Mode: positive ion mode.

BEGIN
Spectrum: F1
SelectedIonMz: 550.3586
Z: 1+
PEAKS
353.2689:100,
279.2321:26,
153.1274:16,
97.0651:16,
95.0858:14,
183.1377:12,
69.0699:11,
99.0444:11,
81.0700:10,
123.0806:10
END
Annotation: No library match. Formula candidates: C27H52NO10+, score 0.70. Top candidate: [M+NH4]+ of C27H48O10. If C27H52NO10+: fragments: 353.2689 C21H37O4+, 279.2321 C18H31O2+, 183.1377 C11H19O2+, 153.1274 C10H17O+, 99.0444 C5H7O2+, 97.0651 C6H9O+, 95.0858 C7H11+, 81.0700 C6H9+, 69.0699 C5H9+. Observed at 8.7 min.

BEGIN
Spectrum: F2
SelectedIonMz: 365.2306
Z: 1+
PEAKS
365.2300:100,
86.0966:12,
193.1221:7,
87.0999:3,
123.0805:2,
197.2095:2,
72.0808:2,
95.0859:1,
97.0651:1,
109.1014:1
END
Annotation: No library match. No formula scored well. Fragments with one fitting formula: 109.1014 C8H13+, 97.0651 C6H9O+, 95.0859 C7H11+, 86.0966 C5H12N+, 72.0808 C4H10N+. Observed at 8.8 min.

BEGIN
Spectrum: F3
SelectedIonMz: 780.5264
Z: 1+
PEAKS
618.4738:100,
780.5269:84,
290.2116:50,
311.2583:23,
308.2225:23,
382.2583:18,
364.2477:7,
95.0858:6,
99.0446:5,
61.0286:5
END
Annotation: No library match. No formula scored well. Precursor loses C6H10O5 to 618.4738. Fragments with one fitting formula: 99.0446 C5H7O2+, 95.0858 C7H11+, 61.0286 C2H5O2+. Observed at 8.9 min.

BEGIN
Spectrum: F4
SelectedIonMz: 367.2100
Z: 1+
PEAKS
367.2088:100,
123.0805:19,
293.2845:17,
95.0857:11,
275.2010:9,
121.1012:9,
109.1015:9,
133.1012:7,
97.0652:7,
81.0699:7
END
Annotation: Likely formula C18H32O6 ([M+Na]+, ion C18H32NaO6+). Another ion of the same compound would help confirm this. Confidence 0.88. Observed at 8.9 min.
Peak assignments: 81.0699: C6H9+; 95.0857: C7H11+; 97.0652: C6H9O+; 109.1015: C8H13+; 133.1012: C10H13+; 275.2010: C18H27O2+; 367.2088: precursor

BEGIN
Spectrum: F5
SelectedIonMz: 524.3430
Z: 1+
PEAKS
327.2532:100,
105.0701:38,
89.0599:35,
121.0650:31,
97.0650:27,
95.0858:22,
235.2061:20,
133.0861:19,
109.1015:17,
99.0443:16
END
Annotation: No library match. Formula candidates: C25H50NO10+, score 0.72. Top candidate: [M+NH4]+ of C25H46O10. If C25H50NO10+: main product ions: 327.2532 C19H35O4+, 235.2061 C16H27O+, 133.0861 C6H13O3+, 121.0650 C8H9O+, 109.1015 C8H13+, 105.0701 C8H9+, 99.0443 C5H7O2+, 97.0650 C6H9O+, 95.0858 C7H11+, 89.0599 C4H9O2+. Observed at 8.7 min.

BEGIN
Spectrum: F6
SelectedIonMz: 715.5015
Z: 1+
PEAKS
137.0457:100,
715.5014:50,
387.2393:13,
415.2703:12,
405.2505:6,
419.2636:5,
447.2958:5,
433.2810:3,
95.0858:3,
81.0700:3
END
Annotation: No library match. Formula candidates: C40H67N4O7+, score 0.30. Fragments with one fitting formula: 137.0457 C5H5N4O+. Observed at 8.7 min.

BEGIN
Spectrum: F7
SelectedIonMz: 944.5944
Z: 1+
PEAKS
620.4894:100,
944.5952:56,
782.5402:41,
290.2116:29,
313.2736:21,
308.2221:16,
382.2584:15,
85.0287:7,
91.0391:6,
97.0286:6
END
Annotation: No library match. No formula scored well. Precursor loses C6H10O5 to 782.5402, C12H20O10 to 620.4894. Fragments with one fitting formula: 97.0286 C5H5O2+, 91.0391 C3H7O3+, 85.0287 C4H5O2+. Observed at 8.8 min.

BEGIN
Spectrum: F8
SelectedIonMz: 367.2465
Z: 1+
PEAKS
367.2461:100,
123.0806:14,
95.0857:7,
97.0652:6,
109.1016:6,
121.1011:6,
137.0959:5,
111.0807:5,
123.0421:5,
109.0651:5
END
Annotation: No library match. Formula candidates: C19H36NaO5+, score 0.28. Fragments with one fitting formula: 111.0807 C7H11O+, 109.1016 C8H13+, 109.0651 C7H9O+, 97.0652 C6H9O+, 95.0857 C7H11+. Observed at 8.6 min.

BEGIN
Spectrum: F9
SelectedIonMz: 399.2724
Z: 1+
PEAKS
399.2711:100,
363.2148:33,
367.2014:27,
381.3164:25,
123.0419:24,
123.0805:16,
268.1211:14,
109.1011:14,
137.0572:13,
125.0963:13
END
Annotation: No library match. No formula scored well. Fragments with one fitting formula: 109.1011 C8H13+. Observed at 8.6 min.

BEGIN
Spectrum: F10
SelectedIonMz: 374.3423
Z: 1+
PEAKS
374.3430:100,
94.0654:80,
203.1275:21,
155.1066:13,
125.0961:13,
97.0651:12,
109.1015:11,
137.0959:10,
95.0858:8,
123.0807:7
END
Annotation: Likely formula C25H43NO ([M+H]+, ion C25H44NO+). Confidence 0.89. Observed at 8.9 min.
Peak assignments: 94.0654: C6H8N+; 95.0858: C7H11+; 97.0651: C6H9O+; 109.1015: C8H13+; 374.3430: precursor
Ranked candidates for C25H43NO [M+H]+: N-phenylnonadecanamide, CCCCCCCCCCCCCCCCCCC(=O)Nc1ccccc1 (in silico) (12%); other (88%)

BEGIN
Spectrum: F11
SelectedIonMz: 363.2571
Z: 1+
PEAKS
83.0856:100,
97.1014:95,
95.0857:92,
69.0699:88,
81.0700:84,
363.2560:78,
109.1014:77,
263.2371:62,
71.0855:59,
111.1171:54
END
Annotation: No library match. Formula candidates: C19H39O4S+, score 0.71. Top candidate: [M+H]+ of C19H38O4S. If C19H39O4S+: main product ions: 263.2371 C18H31O+, 111.1171 C8H15+, 109.1014 C8H13+, 97.1014 C7H13+, 95.0857 C7H11+, 83.0856 C6H11+, 81.0700 C6H9+, 71.0855 C5H11+, 69.0699 C5H9+. Observed at 8.6 min.

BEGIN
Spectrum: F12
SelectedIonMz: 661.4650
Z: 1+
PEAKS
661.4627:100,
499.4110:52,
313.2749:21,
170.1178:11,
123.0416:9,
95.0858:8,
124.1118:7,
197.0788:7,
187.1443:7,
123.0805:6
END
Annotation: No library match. No formula scored well. Precursor loses C6H10O5 to 499.4110. Fragments with one fitting formula: 170.1178 C9H16NO2+, 124.1118 C8H14N+, 95.0858 C7H11+. Observed at 8.7 min.

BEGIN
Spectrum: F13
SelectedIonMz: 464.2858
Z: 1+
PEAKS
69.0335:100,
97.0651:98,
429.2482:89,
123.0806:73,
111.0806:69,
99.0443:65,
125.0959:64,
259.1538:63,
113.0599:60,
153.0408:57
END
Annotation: Tentative composition C22H42NO9+. Confidence 0.54. Observed at 8.8 min.
Peak assignments: 69.0335: C4H5O+; 97.0651: C6H9O+; 99.0443: C5H7O2+; 111.0806: C7H11O+; 113.0599: C6H9O2+; 259.1538: C13H23O5+; 429.2482: C22H37O8+

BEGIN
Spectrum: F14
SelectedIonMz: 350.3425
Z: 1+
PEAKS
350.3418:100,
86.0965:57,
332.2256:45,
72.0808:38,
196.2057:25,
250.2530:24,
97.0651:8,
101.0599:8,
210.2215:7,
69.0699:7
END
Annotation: Tentative composition C23H44NO+. Confidence 0.79. Observed at 8.6 min.
Peak assignments: 69.0699: C5H9+; 72.0808: C4H10N+; 86.0965: C5H12N+; 97.0651: C6H9O+; 196.2057: C13H26N+; 210.2215: C14H28N+; 250.2530: C17H32N+; 350.3418: precursor

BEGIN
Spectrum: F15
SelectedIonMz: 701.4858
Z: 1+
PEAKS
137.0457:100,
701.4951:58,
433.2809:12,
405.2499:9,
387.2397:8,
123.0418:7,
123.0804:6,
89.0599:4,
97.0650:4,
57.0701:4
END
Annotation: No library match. No formula scored well. Fragments with one fitting formula: 137.0457 C5H5N4O+. Observed at 8.6 min.

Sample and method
Listed for the study as a whole: environmental samples, Synechococcus
Acquired on: Q Exactive
Sample metadata: material: Synechococcus algae extract only; method: positive mode, Q Exactive, MS2 DDA
Data set: DOM LCMS Interlab Ring Trial - Lab 2
